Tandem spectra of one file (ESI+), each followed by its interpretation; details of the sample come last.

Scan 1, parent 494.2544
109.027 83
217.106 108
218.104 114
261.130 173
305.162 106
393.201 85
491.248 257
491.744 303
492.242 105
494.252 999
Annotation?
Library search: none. No formula scored well. Retention time: 188 s.

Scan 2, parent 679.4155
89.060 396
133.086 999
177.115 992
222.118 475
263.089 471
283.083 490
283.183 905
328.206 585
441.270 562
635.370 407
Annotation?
Ion formula probably C30H63O16+. This scan alone may not settle the call. Retention time: 186 s.

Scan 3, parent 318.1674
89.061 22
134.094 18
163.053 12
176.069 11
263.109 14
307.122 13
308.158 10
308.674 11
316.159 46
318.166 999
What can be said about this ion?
Ion formula probably C16H25NNaO4+. This ion alone may not settle the call. Retention time: 177 s.

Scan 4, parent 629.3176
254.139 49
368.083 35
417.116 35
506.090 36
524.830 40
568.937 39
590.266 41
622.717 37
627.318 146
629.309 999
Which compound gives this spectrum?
Ion formula probably C26H54KO14+. This ion alone may not settle the call. Retention time: 178 s.

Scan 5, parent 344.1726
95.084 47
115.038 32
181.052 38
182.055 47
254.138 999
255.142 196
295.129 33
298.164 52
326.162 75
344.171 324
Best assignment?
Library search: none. No formula scored well. Retention time: 180 s.

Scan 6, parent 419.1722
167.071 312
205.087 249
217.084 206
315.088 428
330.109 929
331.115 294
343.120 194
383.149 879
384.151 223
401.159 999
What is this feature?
[M+H]+ of C22H26O8; best candidate, uncertain: syringaresinol, COc1cc(C2OCC3C(c4cc(OC)c(O)c(OC)c4)OCC23)cc(OC)c1O. (p = 0.64). Retention time: 185 s.
Candidates for C22H26O8 [M+H]+, with the chance of each: syringaresinol, COc1cc(C2OCC3C(c4cc(OC)c(O)c(OC)c4)OCC23)cc(OC)c1O 0.64; not listed 0.36
Peak formulas, by exact mass: m/z 167.071 C9H11O3+; m/z 205.087 C12H13O3+; m/z 217.084 C13H13O3+; m/z 315.088 C17H15O6+; m/z 343.120 C19H19O6+; m/z 383.149 C22H23O6+; m/z 401.159 C22H25O7+

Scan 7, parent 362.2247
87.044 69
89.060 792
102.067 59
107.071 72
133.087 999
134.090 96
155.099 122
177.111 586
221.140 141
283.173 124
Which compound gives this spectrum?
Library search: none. No formula scored well. By mass alone: 89.060 C4H9O2+, 87.044 C4H7O2+. Retention time: 189 s.

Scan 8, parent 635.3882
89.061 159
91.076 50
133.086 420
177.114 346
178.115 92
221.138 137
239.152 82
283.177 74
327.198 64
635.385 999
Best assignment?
[M+H]+ of C28H58O15; best candidate, uncertain: HO-PEG14-OH, OCCOCCOCCOCCOCCOCCOCCOCCOCCOCCOCCOCCOCCOCCO. Class: Organooxygen compounds. (p = 0.64). Retention time: 182 s.
Candidates for C28H58O15 [M+H]+, with the chance of each: HO-PEG14-OH, OCCOCCOCCOCCOCCOCCOCCOCCOCCOCCOCCOCCOCCOCCO 0.64; not listed 0.36
Peak formulas, by exact mass: m/z 89.061 C4H9O2+; m/z 91.076 C4H11O2+; m/z 133.086 C6H13O3+; m/z 177.114 C8H17O4+; m/z 221.138 C10H21O5+; m/z 283.177 C12H27O7+; m/z 635.385 precursor

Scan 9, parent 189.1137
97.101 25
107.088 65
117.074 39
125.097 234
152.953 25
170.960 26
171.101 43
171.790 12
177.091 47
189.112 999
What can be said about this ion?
Tentatively Azelaic acid, O=C(O)CCCCCCCC(=O)O or a related isomer (C9H16O4, [M+H]+). This scan alone may not settle the call. (p = 0.52). Retention time: 187 s.
Candidates for C9H16O4 [M+H]+, with the chance of each: Azelaic acid, O=C(O)CCCCCCCC(=O)O 0.46; not listed 0.54
Peak formulas, by exact mass: m/z 97.101 C7H13+; m/z 125.097 C8H13O+; m/z 171.101 C9H15O3+; m/z 189.112 precursor

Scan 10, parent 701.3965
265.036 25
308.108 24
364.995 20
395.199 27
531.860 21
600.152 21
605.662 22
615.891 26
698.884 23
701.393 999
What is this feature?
Ion formula probably C30H62NaO16+. This ion alone may not settle the call. Retention time: 187 s.

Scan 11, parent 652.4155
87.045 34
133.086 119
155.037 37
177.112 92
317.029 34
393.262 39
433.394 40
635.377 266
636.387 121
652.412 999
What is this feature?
Ion formula probably C28H62NO15+. Retention time: 183 s.

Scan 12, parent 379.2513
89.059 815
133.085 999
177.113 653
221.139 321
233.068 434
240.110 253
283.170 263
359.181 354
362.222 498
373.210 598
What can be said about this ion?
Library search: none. No formula scored well. Precursor loses NH3 to 362.222. By mass alone: 89.059 C4H9O2+. Retention time: 189 s.

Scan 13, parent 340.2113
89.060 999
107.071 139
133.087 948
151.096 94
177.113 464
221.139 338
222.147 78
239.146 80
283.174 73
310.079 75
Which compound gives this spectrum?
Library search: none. Candidate ion formulas, none certain: C18H30NO5+ (score 0.58, explains 77%). Assuming C18H30NO5+: peaks explained: 239.146 C17H19O+, 151.096 C6H15O4+, 107.071 C4H11O3+. Retention time: 186 s.

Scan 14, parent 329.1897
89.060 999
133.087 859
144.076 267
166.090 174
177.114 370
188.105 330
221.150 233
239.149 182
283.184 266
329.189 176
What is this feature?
Ion formula probably C19H25N2O3+. This scan alone may not settle the call. (p = 0.65). Retention time: 182 s.
Peak formulas, by exact mass: m/z 188.105 C12H14NO+; m/z 283.184 C18H23N2O+; m/z 329.189 precursor

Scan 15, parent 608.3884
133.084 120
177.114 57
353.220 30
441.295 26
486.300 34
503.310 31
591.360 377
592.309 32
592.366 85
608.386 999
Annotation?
Likely HO-PEG13-OH, OCCOCCOCCOCCOCCOCCOCCOCCOCCOCCOCCOCCOCCO (C26H54O14, [M+NH4]+). Class: Organooxygen compounds. This scan alone may not settle the call. (p = 0.80). Retention time: 179 s.
Candidates for C26H54O14 [M+NH4]+, with the chance of each: HO-PEG13-OH, OCCOCCOCCOCCOCCOCCOCCOCCOCCOCCOCCOCCOCCO 0.80; not listed 0.20
Peak formulas, by exact mass: m/z 503.310 C22H47O12+ (*OCCOCCOCCOCCOCCOCCOCCOCCOCCOCCOCCO); m/z 591.360 C26H55O14+; m/z 608.386 precursor

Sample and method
Sample origin: Homo sapiens
Mass spectrometer: maXis
Extract: ethanol-water 1:1
Method: C18 reverse phase, ESI positive, maXis
Material: facial skin swab
Clinical group: healthy
Dataset: Shiseido skin samples
Repository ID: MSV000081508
